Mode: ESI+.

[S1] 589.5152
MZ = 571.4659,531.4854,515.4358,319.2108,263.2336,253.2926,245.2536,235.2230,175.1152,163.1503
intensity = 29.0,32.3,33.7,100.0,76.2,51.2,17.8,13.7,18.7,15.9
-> Best ion formula, uncertain: C38H69O4+. Some main peaks are unassigned, so the spectrum may be mixed. It comes off at 42.2 min.

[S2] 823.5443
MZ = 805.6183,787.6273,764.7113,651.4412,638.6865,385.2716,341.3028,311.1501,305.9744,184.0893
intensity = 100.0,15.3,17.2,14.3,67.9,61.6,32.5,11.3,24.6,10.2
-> Best ion formula, uncertain: C46H80O10P+. It comes off at 40.7 min.

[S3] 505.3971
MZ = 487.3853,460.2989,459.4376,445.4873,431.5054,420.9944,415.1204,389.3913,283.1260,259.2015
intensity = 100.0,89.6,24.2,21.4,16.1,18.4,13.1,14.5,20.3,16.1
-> Best ion formula, uncertain: C30H53N2O4+. Some main peaks are unassigned, so the spectrum may be mixed. It comes off at 37.9 min.

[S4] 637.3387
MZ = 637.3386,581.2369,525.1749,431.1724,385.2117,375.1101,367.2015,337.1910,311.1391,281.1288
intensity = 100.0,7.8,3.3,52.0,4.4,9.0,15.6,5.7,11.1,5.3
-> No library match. Ranked ion formulas (unconfirmed): C34H55O7P2+ (86% of fragment height). It comes off at 39.6 min.

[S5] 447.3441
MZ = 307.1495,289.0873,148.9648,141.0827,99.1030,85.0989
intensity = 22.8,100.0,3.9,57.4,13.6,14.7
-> Best ion formula, uncertain: C28H47O4+. This ion alone may not settle the call. Some main peaks are unassigned, so the spectrum may be mixed. It comes off at 39.9 min.

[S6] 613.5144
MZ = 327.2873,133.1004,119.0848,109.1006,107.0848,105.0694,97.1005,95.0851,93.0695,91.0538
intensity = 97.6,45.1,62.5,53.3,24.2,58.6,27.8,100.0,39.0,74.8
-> Best ion formula, uncertain: C40H69O4+. It comes off at 40.5 min.
Fragment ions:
- 91.0538 = C7H7+
- 93.0695 = C7H9+
- 95.0851 = C7H11+
- 97.1005 = C7H13+
- 105.0694 = C8H9+
- 107.0848 = C8H11+
- 109.1006 = C8H13+
- 119.0848 = C9H11+
- 133.1004 = C10H13+
- 327.2873 = C20H39O3+

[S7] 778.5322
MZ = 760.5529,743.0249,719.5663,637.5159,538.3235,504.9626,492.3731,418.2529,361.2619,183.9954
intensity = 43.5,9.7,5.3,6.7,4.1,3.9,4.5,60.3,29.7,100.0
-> Best ion formula, uncertain: C44H77NO8P+. It comes off at 40.2 min.

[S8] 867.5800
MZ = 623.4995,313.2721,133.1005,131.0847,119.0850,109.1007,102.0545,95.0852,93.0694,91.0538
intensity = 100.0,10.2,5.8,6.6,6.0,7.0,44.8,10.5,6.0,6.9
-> Probably PS 41:6, C47H80NO10P, as [M+NH4]+. Estimated probability 0.75. It comes off at 38.1 min.
Fragment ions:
- 91.0538 = C7H7+
- 93.0694 = C7H9+
- 95.0852 = C7H11+
- 102.0545 = C4H8NO2+
- 109.1007 = C8H13+
- 119.0850 = C9H11+
- 131.0847 = C10H11+
- 133.1005 = C10H13+
- 313.2721 = C19H37O3+

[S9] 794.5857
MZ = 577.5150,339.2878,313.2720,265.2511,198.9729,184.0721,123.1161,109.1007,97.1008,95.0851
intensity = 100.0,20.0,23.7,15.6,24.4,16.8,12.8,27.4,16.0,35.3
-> Best ion formula, uncertain: C42H85NO10P+. Estimated probability 0.69. It comes off at 43.4 min.
Fragment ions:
- 95.0851 = C7H11+
- 97.1008 = C7H13+
- 109.1007 = C8H13+
- 123.1161 = C9H15+
- 184.0721 = C5H15NO4P+
- 265.2511 = C18H33O+
- 313.2720 = C19H37O3+
- 339.2878 = C21H39O3+
- 577.5150 = C37H69O4+

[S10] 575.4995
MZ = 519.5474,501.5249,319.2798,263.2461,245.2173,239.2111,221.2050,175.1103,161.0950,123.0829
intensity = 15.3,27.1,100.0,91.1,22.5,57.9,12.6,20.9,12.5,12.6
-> Composition C37H67O4+; not identified further. A better scan would help confirm this. Some main peaks are unassigned, so the spectrum may be mixed. It comes off at 39.0 min.

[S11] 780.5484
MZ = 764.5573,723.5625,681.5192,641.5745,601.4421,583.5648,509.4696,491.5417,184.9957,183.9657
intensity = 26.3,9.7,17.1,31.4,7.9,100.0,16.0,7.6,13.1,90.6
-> Probably PC 36:5, C44H79NO8P, as [M]+. Estimated probability 0.76. It comes off at 42.6 min.
Fragment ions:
- 509.4696 = C36H61O+
- 583.5648 = C37H75O4+ (loss of C7H4NO4P)
- 681.5192 = C40H74O6P+ (loss of C4H5NO2)

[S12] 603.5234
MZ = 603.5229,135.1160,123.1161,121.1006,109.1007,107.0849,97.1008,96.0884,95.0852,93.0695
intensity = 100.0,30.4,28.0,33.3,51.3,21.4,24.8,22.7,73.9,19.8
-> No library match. No confident formula. Fragments with one fitting formula: 135.1160 C10H15+, 123.1161 C9H15+, 121.1006 C9H13+, 109.1007 C8H13+, 107.0849 C8H11+, 97.1008 C7H13+, 95.0852 C7H11+, 93.0695 C7H9+. It comes off at 39.6 min.

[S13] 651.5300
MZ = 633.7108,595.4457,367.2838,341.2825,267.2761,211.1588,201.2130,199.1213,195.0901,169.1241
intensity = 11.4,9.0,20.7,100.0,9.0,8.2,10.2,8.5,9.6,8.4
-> Best ion formula, uncertain: C43H71O4+. Estimated probability 0.77. It comes off at 43.0 min.
Fragment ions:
- 341.2825 = C24H37O+
- 367.2838 = C22H39O4+

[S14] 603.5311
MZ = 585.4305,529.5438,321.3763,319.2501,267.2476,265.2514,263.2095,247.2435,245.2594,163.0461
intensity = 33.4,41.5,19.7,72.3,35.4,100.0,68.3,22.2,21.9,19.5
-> Ion C39H71O4+, likely [M+H-H2O]+ of C39H72O5; structure open. It comes off at 44.2 min.

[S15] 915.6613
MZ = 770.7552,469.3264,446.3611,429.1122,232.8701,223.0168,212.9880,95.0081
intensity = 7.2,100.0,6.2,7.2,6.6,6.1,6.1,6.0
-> Best ion formula, uncertain: C56H92NaO8+. Estimated probability 0.72. It comes off at 39.9 min.
Fragment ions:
- 469.3264 = C28H46NaO4+

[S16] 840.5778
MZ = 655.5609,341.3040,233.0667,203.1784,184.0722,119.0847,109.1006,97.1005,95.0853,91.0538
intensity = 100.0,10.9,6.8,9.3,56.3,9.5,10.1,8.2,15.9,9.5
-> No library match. No confident formula. Fragments with one fitting formula: 119.0847 C9H11+, 109.1006 C8H13+, 97.1005 C7H13+, 95.0853 C7H11+, 91.0538 C7H7+. It comes off at 42.5 min.

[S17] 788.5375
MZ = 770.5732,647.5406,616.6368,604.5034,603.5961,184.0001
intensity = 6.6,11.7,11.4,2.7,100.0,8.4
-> Best ion formula, uncertain: C42H79NO10P+. It comes off at 40.0 min.

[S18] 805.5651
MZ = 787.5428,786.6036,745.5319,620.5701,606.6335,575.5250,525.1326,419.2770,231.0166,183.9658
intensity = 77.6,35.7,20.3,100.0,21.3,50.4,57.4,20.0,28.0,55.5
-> Best ion formula, uncertain: C42H82N2O10P+. A better scan would help confirm this. It comes off at 38.3 min.

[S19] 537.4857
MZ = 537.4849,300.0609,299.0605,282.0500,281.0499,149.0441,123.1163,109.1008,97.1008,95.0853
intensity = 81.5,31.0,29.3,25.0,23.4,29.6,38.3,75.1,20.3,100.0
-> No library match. No confident formula. Fragments with one fitting formula: 123.1163 C9H15+, 109.1008 C8H13+, 97.1008 C7H13+, 95.0853 C7H11+. It comes off at 39.7 min.

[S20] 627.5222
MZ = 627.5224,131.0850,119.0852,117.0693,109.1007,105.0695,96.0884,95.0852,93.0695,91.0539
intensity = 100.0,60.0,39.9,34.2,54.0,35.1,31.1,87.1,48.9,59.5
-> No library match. No confident formula. Fragments with one fitting formula: 131.0850 C10H11+, 119.0852 C9H11+, 117.0693 C9H9+, 109.1007 C8H13+, 105.0695 C8H9+, 95.0852 C7H11+, 93.0695 C7H9+, 91.0539 C7H7+. Commonly read as 91.0539 (benzyl or tropylium), though other structures fit. It comes off at 38.7 min.

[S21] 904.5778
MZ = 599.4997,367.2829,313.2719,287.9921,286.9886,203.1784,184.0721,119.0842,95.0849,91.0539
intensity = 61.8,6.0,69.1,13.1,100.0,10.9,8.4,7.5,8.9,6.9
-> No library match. No confident formula. Fragments with one fitting formula: 95.0849 C7H11+, 91.0539 C7H7+. It comes off at 37.4 min.

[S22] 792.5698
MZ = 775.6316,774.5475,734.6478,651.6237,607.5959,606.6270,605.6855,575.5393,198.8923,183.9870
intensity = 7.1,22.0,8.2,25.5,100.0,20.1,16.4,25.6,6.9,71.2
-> Best ion formula, uncertain: C42H83NO10P+. It comes off at 44.7 min.

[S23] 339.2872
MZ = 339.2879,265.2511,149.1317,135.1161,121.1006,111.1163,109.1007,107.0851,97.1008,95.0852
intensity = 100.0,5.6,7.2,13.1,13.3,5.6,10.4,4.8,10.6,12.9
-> Ion C21H39O3+, likely [M+H-H2O]+ of C21H40O4; structure open. Estimated probability 0.84. It comes off at 40.7 min.
Fragment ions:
- 95.0852 = C7H11+
- 97.1008 = C7H13+
- 107.0851 = C8H11+
- 109.1007 = C8H13+
- 111.1163 = C8H15+
- 121.1006 = C9H13+
- 135.1161 = C10H15+
- 149.1317 = C11H17+ (loss of C10H22O3)
- 265.2511 = C18H33O+ (loss of C3H6O2)
- 339.2879 = C21H39O3+ precursor

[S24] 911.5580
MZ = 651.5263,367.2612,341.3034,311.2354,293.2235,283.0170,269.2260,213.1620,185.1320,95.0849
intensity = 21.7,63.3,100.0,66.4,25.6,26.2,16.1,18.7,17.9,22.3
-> Ion C49H84O13P+, likely [M+H]+ of C49H83O13P; structure open. Estimated probability 0.89. It comes off at 42.2 min.
Fragment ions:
- 95.0849 = C7H11+
- 185.1320 = C14H17+
- 213.1620 = C16H21+
- 269.2260 = C20H29+
- 293.2235 = C15H34O3P+
- 311.2354 = C22H31O+
- 341.3034 = C21H41O3+
- 367.2612 = C25H35O2+
- 651.5263 = C36H76O7P+

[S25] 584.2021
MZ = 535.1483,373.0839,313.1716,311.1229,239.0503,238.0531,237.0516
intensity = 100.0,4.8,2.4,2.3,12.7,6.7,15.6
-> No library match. Ranked ion formulas (unconfirmed): C29H34N3O8S+ (92% of fragment height). It comes off at 41.0 min.

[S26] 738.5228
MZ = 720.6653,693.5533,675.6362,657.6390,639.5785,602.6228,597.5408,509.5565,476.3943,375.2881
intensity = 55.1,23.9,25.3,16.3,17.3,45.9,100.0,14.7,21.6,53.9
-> Best ion formula, uncertain: C38H77NO10P+. It comes off at 36.7 min.

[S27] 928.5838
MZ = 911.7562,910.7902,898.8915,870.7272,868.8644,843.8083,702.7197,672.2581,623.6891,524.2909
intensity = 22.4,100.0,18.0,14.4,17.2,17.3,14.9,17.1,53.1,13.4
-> Best ion formula, uncertain: C49H87NO13P+. Some main peaks are unassigned, so the spectrum may be mixed. It comes off at 43.1 min.

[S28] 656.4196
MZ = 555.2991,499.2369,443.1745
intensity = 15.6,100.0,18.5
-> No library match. Ranked ion formulas (unconfirmed): C31H62NO13+ (100% of fragment height). It comes off at 42.8 min.

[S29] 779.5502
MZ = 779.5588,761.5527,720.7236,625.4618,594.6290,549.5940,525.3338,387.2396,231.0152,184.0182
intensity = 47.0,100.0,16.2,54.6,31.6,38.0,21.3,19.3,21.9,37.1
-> Best ion formula, uncertain: C40H80N2O10P+. A better scan would help confirm this. It comes off at 37.5 min.

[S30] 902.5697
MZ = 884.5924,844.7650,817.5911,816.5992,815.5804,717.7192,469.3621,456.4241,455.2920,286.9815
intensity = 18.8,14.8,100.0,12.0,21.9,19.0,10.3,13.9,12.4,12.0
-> Best ion formula, uncertain: C47H85NO13P+. It comes off at 40.4 min.

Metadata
Organism: Mus musculus
MS platform: LTQ Orbitrap Velos Pro
Study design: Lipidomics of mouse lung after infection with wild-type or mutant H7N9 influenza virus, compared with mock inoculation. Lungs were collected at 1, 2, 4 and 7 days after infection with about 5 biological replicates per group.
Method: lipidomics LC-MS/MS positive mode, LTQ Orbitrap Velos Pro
Material: lung
Time: 7 days
Study: Mouse lung lipidomics response to a wild type infectious clone of H7N9 Influenza virus and mutants
Keywords: omics, lipidomics, H7N9
